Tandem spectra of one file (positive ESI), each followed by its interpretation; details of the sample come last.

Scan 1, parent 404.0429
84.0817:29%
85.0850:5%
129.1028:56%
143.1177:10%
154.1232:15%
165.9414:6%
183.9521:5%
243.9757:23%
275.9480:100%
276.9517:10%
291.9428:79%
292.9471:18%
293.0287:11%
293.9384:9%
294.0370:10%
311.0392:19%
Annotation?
Small ions: 154.1232 C9H16NO+, 129.1028 C6H13N2O+. It comes off at 1.5 min.

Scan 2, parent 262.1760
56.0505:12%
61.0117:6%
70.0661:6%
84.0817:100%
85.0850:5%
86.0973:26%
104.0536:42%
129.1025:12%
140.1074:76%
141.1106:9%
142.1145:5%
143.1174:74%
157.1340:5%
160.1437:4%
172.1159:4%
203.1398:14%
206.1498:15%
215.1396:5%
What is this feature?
Small ions: 140.1074 C8H14NO+, 129.1025 C6H13N2O+. It comes off at 1.5 min.

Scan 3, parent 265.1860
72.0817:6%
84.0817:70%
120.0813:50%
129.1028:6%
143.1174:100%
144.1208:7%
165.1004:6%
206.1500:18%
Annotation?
Small ions: 129.1028 C6H13N2O+. It comes off at 1.5 min.

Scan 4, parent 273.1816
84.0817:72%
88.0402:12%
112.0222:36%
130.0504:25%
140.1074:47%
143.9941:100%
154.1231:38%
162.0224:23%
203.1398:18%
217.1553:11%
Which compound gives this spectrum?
Ion C13H25N2O4+, likely [M+H]+ of C13H24N2O4; structure open. Confidence 0.96. It comes off at 1.5 min.
Peaks:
  84.0817: C5H10N+
  88.0402: C3H6NO2+
  130.0504: C5H8NO3+
  140.1074: C8H14NO+
  154.1231: C9H16NO+
  203.1398: C9H19N2O3+ (loss of C4H6O)
  217.1553: C10H21N2O3+ (loss of C3H4O)
Possible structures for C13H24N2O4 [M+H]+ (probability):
  0.11 CCCC(=O)NCCCCC(NC(=O)CC)C(=O)O (in silico)
  0.07 CCCC(=O)NC(CCCCNC(=O)CC)C(=O)O (in silico)
  0.82 something else

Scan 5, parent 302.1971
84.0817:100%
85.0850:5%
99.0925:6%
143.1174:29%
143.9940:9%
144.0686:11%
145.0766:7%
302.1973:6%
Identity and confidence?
Best ion formula, uncertain: C15H28NO5+. Confidence 0.51. It comes off at 7.3 min.
Peaks:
  84.0817: C5H10N+
  302.1973: precursor

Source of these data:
Organism or sample type: Homo sapiens
Mass spectrometer: Q Exactive
Time: 0.16 h
Material: cultured cells
Treatment: Propionate
Title: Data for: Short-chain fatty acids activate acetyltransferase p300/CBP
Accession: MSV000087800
